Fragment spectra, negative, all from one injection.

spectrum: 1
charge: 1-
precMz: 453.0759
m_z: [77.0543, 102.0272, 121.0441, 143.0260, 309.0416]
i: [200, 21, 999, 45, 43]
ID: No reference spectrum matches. Formula candidates: C23H18FN2O3S2- 0.24. Retention time: 644 s. CE 35.

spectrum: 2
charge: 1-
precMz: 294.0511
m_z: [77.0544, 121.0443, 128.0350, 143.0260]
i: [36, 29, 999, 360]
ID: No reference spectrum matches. Formula candidates: C6H18NO8P2- 0.78. Low-mass fragments fit 128.0350 C5H6NO3-. Retention time: 644 s. CE 35.

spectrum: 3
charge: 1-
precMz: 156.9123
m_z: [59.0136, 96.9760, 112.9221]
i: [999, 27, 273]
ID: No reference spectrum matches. Formula: undetermined. Losses from the precursor: CO2 to 112.9221. Retention time: 644 s. CE 35.

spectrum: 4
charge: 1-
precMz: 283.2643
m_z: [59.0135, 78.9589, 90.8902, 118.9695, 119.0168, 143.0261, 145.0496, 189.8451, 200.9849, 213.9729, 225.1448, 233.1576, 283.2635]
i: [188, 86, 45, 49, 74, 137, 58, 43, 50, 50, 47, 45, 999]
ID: The ion is C18H35O2-. Retention time: 645 s. CE 35.

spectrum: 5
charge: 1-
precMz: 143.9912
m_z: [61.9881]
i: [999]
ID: Probably not a sample metabolite as such: salt cluster ion, C2H3NO5Na-. Retention time: 647 s. CE 35.

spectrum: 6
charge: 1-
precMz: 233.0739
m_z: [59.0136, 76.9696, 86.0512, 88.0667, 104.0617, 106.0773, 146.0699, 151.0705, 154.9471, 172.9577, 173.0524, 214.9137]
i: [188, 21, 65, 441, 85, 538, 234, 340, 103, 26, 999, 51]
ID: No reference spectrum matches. Formula: undetermined. Losses from the precursor: C2H4O2 to 173.0524. Low-mass fragments fit 59.0136 C2H3O2-. Retention time: 653 s. CE 35.

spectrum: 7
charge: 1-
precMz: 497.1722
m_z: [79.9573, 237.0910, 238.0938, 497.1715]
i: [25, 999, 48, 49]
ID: Best ion formula, uncertain: C16H34N4NaO8S2-. This ion alone may not settle the call. Retention time: 655 s. CE 35.

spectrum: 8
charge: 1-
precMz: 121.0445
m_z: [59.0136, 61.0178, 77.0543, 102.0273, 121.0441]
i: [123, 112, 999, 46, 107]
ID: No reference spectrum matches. Formula: undetermined. Losses from the precursor: CO2 to 77.0543. Retention time: 656 s. CE 35.

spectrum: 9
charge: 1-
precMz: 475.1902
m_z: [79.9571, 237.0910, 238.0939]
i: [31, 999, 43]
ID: Best ion formula, uncertain: C16H35N4O8S2-. Retention time: 656 s. CE 35.

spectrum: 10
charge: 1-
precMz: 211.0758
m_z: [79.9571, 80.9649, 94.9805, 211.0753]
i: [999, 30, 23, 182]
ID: [M-H]- of C6H16N2O4S; best candidate, uncertain: 2-[2-(2-hydroxyethylamino)ethylamino]ethanesulfonic acid, O=S(=O)(O)CCNCCNCCO. Retention time: 657 s. CE 35.
Ranked candidates for C6H16N2O4S [M-H]-: 0.52 2-[2-(2-hydroxyethylamino)ethylamino]ethanesulfonic acid, O=S(=O)(O)CCNCCNCCO; 0.48 none of these

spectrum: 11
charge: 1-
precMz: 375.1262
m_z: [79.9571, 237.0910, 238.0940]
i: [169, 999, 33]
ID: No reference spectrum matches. Formula candidates: C20H23O5S- 0.10. Retention time: 660 s. CE 35.

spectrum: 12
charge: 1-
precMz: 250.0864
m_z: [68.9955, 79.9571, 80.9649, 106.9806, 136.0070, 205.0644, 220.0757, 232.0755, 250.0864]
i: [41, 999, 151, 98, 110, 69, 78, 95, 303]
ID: Ion C8H16N3O4S-, likely [M-H]- of C8H17N3O4S; structure open. Retention time: 661 s. CE 35.
Ranked candidates for C8H17N3O4S [M-H]-: 0.14 NC(=O)CN1CCN(CCS(=O)(=O)O)CC1 (in silico); 0.03 CN1C=CN(CCCC(NO)S(=O)(=O)O)C1; 0.83 none of these
Peak formulas, by exact mass: 80.9649: HO3S-; 106.9806: C2H3O3S-; 136.0070: C3H6NO3S-; 205.0644: C7H13N2O3S- (CH3NO lost); 220.0757: C7H14N3O3S- (CH2O lost); 232.0755: C8H14N3O3S- (H2O lost); 250.0864: precursor

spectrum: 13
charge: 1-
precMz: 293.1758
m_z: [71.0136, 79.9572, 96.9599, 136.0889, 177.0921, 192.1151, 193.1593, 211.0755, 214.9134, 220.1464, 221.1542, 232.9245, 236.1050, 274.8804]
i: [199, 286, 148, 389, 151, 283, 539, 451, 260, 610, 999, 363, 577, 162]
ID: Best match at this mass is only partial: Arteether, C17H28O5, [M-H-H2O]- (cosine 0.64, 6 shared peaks). Formula candidates: C17H25O4- 0.84. Under C17H25O4-: main product ions: 221.1542 C14H21O2-, 193.1593 C13H21O-, 177.0921 C11H13O2-, 71.0136 C3H3O2-. Retention time: 661 s. CE 35.

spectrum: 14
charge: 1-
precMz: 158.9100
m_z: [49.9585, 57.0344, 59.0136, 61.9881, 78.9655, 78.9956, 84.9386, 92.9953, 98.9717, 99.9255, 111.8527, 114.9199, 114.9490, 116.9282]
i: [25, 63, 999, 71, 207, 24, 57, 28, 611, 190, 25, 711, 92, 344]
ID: Reads as inorganic or metal-containing ion. Retention time: 672 s. CE 35.

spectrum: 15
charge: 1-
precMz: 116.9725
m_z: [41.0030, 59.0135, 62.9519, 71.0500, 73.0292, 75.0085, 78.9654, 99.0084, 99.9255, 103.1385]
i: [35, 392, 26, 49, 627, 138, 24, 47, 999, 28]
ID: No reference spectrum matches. Formula: undetermined. The spectrum may be mixed. Retention time: 672 s. CE 35.

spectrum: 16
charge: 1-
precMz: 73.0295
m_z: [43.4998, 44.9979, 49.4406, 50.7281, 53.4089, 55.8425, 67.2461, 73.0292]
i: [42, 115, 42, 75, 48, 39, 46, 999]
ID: The ion is C3H5O2-. A better scan would help confirm this. Retention time: 677 s. CE 35.

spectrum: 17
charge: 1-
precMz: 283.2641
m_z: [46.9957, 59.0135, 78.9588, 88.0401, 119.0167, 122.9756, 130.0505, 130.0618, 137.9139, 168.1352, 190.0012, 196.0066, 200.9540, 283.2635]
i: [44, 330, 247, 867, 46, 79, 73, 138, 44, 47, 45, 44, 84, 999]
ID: The ion is C18H35O2-. Retention time: 679 s. CE 35.

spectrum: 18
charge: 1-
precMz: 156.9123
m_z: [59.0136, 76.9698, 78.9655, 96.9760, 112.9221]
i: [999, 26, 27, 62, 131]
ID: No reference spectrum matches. Formula: undetermined. The spectrum may be mixed. Retention time: 680 s. CE 35.

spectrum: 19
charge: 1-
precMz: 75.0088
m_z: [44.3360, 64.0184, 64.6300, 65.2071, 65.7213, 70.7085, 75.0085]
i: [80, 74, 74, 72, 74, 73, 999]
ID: The ion is C2H3O3-. A better scan would help confirm this. Retention time: 684 s. CE 35.

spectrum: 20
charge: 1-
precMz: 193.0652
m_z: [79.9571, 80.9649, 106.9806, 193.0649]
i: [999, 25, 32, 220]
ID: Likely 2-piperazin-1-ylethanesulfonic acid, O=S(=O)(O)CCN1CCNCC1 (C6H14N2O3S, [M-H]-). Retention time: 687 s. CE 35.
Ranked candidates for C6H14N2O3S [M-H]-: 0.73 2-piperazin-1-ylethanesulfonic acid, O=S(=O)(O)CCN1CCNCC1; 0.27 none of these

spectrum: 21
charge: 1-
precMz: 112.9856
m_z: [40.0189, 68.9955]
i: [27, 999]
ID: [M-H]- of C2HF3O2; best candidate, uncertain: Trifluoroacetic acid, O=C(O)C(F)(F)F. Likely class: Carboxylic acids and derivatives. Retention time: 689 s. CE 35.
Ranked candidates for C2HF3O2 [M-H]-: 0.65 Trifluoroacetic acid, O=C(O)C(F)(F)F; 0.10 2,2-difluoro-2-hydroxyacetyl fluoride, O=C(F)C(O)(F)F; 0.04 3,3,4-trifluorodioxetane, FC1OOC1(F)F; 0.21 none of these
Peak formulas, by exact mass: 68.9955: CF3- (CO2 lost)

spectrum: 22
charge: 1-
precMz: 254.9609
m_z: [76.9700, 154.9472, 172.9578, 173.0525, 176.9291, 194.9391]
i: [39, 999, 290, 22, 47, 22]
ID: Reads as inorganic or metal-containing ion. The spectrum may be mixed. Retention time: 690 s. CE 35.

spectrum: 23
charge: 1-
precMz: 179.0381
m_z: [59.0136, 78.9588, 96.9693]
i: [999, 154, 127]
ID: Best ion formula, uncertain: C6H11O4S-. Retention time: 691 s. CE 35.
Peak formulas, by exact mass: 59.0136: C2H3O2-

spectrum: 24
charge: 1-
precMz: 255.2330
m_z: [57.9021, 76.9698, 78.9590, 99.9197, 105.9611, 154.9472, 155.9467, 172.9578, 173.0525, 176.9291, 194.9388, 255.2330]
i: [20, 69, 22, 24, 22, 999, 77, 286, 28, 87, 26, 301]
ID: The ion is C16H31O2-. Much of the strong signal is not assigned to this ion. The spectrum may be mixed. Retention time: 692 s. CE 35.

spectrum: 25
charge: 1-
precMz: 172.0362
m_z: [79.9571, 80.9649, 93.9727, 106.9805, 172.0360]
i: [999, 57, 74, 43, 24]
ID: Reads as multiply charged ion. This ion alone may not settle the call. Retention time: 696 s. CE 35.

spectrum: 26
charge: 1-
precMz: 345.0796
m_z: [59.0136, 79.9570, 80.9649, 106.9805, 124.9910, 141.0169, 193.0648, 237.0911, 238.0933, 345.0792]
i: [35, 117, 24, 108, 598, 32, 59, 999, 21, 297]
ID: Tentatively O=S(=O)(O)CCOS(=O)(=O)CCN1CCN(CCO)CC1 or a related isomer (C10H22N2O7S2, [M-H]-). Retention time: 696 s. CE 35.
Ranked candidates for C10H22N2O7S2 [M-H]-: 0.40 O=S(=O)(O)CCOS(=O)(=O)CCN1CCN(CCO)CC1; 0.60 none of these
Peak formulas, by exact mass: 106.9805: C2H3O3S-; 124.9910: C2H5O4S-; 193.0648: C6H13N2O3S-; 237.0911: C8H17N2O4S-; 345.0792: precursor

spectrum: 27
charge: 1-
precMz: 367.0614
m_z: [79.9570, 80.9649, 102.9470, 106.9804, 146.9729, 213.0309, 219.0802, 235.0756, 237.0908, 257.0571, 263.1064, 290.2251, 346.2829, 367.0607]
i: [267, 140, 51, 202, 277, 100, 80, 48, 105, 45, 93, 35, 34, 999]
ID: Ion C10H20N2NaO7S2-, likely [M+Na-2H]- of C10H22N2O7S2; structure open. This ion alone may not settle the call. Retention time: 697 s. CE 35.
Peak formulas, by exact mass: 80.9649: HO3S-; 102.9470: NaO3S-; 106.9804: C2H3O3S-; 146.9729: C2H4NaO4S-; 213.0309: C6H10N2NaO3S-; 219.0802: C8H15N2O3S-; 235.0756: C8H15N2O4S-; 237.0908: C8H17N2O4S-; 257.0571: C8H14N2NaO4S-; 263.1064: C10H19N2O4S-; 367.0607: precursor

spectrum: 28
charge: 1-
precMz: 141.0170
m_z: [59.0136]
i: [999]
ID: The ion is C4H6NaO4-. This ion alone may not settle the call. Retention time: 697 s. CE 35.
Peak formulas, by exact mass: 59.0136: C2H3O2- (C2H3NaO2 lost)

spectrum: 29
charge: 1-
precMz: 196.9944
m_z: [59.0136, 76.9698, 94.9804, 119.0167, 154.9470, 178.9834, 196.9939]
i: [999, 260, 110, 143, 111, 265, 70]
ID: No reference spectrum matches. Formula candidates: C5H9O4S2- 0.74. Top candidate: [M-H]- of C5H10O4S2. Under C5H9O4S2-: fragment formulas: 178.9834 C5H7O3S2-, 154.9470 C2H3O4S2-, 119.0167 C4H7O2S-, 94.9804 CH3O3S-, 76.9698 CHO2S-, 59.0136 C2H3O2-. Losses from the precursor: H2O to 178.9834, C3H6 to 154.9470. Retention time: 698 s. CE 35.

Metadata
Species: Homo sapiens
MS platform: Thermo Orbitrap Fusion Lumos Tribrid
Preparation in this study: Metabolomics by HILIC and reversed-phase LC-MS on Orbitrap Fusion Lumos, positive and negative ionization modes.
Run details: health: leukemia, short-term responder to CD19 CAR T therapy; treatment: untreated control; material: CAR-T cells; method: HILIC negative mode; outcome: Short term responders
Study: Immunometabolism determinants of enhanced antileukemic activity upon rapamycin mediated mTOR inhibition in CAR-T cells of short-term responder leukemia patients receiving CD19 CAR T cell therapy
